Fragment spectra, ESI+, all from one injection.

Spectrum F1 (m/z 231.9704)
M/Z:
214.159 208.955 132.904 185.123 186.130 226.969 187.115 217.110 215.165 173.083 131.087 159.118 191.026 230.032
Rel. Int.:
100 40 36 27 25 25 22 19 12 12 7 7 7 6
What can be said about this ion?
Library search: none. No confident formula. Retention 42 s.

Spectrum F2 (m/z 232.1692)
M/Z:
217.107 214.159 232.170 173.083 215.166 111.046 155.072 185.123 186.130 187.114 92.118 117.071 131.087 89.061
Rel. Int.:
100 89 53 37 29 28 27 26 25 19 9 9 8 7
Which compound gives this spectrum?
Ion C15H22NO+, likely [M+H]+ of C15H21NO; structure open. Retention 55 s.

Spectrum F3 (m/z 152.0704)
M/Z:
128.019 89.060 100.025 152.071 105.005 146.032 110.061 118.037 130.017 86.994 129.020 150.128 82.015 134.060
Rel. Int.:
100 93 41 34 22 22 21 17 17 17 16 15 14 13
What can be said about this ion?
Ion C8H10NO2+, likely [M+H]+ of C8H9NO2; structure open. Much of the strong signal is not assigned to this ion. Retention 93 s.

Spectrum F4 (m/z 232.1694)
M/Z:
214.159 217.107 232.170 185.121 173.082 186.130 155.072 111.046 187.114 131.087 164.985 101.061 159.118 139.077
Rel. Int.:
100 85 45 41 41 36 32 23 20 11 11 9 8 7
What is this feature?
Ion C15H22NO+, likely [M+H]+ of C15H21NO; structure open. Much of the strong signal is not assigned to this ion. Retention 98 s.

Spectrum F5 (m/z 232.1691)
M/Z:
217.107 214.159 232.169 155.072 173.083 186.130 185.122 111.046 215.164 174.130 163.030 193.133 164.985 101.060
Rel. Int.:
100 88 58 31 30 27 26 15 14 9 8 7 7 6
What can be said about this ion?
Ion C15H22NO+, likely [M+H]+ of C15H21NO; structure open. Retention 152 s.

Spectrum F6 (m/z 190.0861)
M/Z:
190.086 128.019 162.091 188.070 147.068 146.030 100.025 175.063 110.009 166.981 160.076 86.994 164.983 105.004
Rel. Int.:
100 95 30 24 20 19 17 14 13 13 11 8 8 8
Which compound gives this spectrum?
Ion C11H12NO2+, likely [M+H]+ of C11H11NO2; structure open. Retention 156 s.

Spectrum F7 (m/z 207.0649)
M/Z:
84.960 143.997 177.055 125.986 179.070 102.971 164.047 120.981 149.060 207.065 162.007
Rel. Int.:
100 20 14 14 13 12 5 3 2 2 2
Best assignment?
Likely calcium adduct ion: CaC5H15N2O4+. Retention 157 s.

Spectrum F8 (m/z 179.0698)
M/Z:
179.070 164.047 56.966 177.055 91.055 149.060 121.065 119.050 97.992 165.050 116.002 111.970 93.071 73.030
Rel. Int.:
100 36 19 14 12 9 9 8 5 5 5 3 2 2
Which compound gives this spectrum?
Ion C10H11O3+, likely [M+H]+ of C10H10O3; structure open. Retention 157 s.
Peak assignments: 179.070 precursor; 149.060 C9H9O2+ loss of CH2O; 121.065 C8H9O+ loss of C2H2O2; 119.050 C8H7O+ loss of C2H4O2; 93.071 C7H9+ loss of C3H2O3; 91.055 C7H7+ loss of C3H4O3; 73.030 C3H5O2+
Possible structures for C10H10O3 [M+H]+ (probability): 6-ethenyl-4-methoxy-1,3-benzodioxole, C=Cc1cc(OC)c2c(c1)OCO2, p=6%; 5,7-dimethoxy-1-benzofuran, COc1cc(OC)c2occc2c1, p=4%; other, p=90%

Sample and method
Source given for the study: Law enforcement seizures, Powder
Extract: methanol
Material: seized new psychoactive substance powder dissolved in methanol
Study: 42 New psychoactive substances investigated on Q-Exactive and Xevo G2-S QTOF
